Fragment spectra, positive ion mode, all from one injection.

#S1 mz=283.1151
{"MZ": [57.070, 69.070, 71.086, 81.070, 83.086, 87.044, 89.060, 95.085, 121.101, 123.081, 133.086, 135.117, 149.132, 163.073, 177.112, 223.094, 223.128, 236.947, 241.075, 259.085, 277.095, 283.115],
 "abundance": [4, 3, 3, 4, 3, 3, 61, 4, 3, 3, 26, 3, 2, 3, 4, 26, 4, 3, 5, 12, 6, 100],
 "label": ["C4H9+", "C5H9+", "C5H11+", "C6H9+", "C6H11+", "C4H7O2+", "C4H9O2+", "C7H11+", "C9H13+", "C8H11O+", "", "C10H15+", "", "C8H12NaO2+", "C8H17O4+", "C10H16NaO4+ loss of C2H4O2", "", "", "", "", "", "precursor"]}
Interpretation: Likely formula C12H20O6 ([M+Na]+, ion C12H20NaO6+). Estimated probability 0.87. Elutes at 220 s.

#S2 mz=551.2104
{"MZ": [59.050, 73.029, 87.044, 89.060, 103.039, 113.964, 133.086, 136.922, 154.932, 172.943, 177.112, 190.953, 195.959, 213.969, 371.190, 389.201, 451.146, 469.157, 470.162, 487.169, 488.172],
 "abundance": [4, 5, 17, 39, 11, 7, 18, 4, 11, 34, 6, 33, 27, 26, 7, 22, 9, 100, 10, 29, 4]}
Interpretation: By mass alone: 103.039 C4H7O3+, 89.060 C4H9O2+, 87.044 C4H7O2+, 73.029 C3H5O2+. Possible markers: 89.060 (polyethylene glycol unit). No formula scored well. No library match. Elutes at 221 s.

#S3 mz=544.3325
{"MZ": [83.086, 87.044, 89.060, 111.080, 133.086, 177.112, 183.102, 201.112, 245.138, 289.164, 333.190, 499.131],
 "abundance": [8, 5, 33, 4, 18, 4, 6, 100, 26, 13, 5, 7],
 "label": ["C6H11+", "C4H7O2+", "C4H9O2+", "C7H11O+", "", "C8H17O4+", "C10H15O3+", "C10H17O4+", "C12H21O5+", "C14H25O6+", "", ""]}
Interpretation: [M+NH4]+ of C24H46O12; best candidate, uncertain: O=C(CCCCCCC(=O)OCCOCCOCCOCCO)OCCOCCOCCOCCO. Class: Fatty Acyls. Estimated probability 0.61. Elutes at 223 s.
Candidates for C24H46O12 [M+NH4]+, with the chance of each: O=C(CCCCCCC(=O)OCCOCCOCCOCCO)OCCOCCOCCOCCO, p=0.61; other, p=0.39

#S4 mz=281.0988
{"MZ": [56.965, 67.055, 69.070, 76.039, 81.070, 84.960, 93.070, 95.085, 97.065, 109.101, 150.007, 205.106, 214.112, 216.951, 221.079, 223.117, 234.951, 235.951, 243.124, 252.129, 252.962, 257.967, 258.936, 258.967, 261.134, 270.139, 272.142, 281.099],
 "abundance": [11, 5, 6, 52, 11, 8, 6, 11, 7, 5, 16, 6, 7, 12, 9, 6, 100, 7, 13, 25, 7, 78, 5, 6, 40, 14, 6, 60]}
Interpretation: Ion formula probably C12H18NaO6+. A better scan would help confirm this. Some main peaks are unassigned, so the spectrum may be mixed. Elutes at 228 s.

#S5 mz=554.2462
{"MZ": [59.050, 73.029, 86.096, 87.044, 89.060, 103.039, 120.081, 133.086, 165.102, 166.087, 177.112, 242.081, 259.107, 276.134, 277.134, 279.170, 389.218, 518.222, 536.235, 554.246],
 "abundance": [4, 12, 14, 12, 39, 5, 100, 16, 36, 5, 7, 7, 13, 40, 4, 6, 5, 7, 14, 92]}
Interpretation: Neutral losses: H2O to 536.235. By mass alone: 166.087 C9H12NO2+, 165.102 C9H13N2O+, 120.081 C8H10N+, 89.060 C4H9O2+, 87.044 C4H7O2+, 86.096 C5H12N+, 73.029 C3H5O2+. Possible markers: 120.081 (phenylalanine immonium), 89.060 (polyethylene glycol unit). No formula scored well. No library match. Elutes at 231 s.

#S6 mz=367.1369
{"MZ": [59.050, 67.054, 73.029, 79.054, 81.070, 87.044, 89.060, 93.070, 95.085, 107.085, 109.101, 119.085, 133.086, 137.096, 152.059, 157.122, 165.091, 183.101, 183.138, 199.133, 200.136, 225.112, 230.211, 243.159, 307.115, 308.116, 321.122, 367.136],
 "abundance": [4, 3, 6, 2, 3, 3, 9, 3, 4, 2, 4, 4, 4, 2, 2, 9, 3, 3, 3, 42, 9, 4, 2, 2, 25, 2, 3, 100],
 "label": ["C3H7O+", "C5H7+", "C3H5O2+", "C6H7+", "C6H9+", "C4H7O2+", "C4H9O2+", "C7H9+", "C7H11+", "C8H11+", "C8H13+", "C9H11+", "", "C9H13O+", "", "C9H17O2+", "C10H13O2+", "C10H15O3+", "C11H19O2+", "C11H19O3+", "", "C12H17O4+", "", "C13H23O4+", "C14H20NaO6+ loss of C2H4O2", "", "", "precursor"]}
Interpretation: Likely formula C16H24O8 ([M+Na]+, ion C16H24NaO8+). Estimated probability 0.74. Elutes at 235 s.

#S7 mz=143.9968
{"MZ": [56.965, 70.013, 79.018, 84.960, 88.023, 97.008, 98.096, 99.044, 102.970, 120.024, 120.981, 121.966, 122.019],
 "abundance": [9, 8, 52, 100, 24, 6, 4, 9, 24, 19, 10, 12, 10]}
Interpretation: By mass alone: 79.018 C5H3O+. No formula scored well. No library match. Elutes at 238 s.

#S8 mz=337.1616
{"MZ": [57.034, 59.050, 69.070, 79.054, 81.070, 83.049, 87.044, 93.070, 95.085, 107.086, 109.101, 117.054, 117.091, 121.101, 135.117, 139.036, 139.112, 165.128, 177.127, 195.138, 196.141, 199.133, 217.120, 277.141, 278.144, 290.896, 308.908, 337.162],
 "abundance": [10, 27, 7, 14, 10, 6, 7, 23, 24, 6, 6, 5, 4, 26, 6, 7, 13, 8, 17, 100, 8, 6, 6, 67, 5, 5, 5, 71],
 "label": ["C3H5O+", "C3H7O+", "C5H9+", "C6H7+", "C6H9+", "C5H7O+", "C4H7O2+", "C7H9+", "C7H11+", "C8H11+", "C8H13+", "C5H9O3+", "C6H13O2+", "C9H13+", "C10H15+", "C5H8NaO3+", "C9H15O+", "C11H17O+", "C12H17O+", "C12H19O2+", "", "C11H19O3+", "C12H18NaO2+", "C14H22NaO4+ loss of C2H4O2", "", "", "", "precursor"]}
Interpretation: Likely formula C16H26O6 ([M+Na]+, ion C16H26NaO6+). Estimated probability 0.88. Elutes at 238 s.

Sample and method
Sample origin: Homo sapiens
MS platform: Q Exactive
Study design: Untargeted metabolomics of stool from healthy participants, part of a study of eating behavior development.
Method: C18 RP-UHPLC, Q Exactive, positive mode
Extract: ethanol-water (9:1)
Clinical group: healthy
Material: stool
Data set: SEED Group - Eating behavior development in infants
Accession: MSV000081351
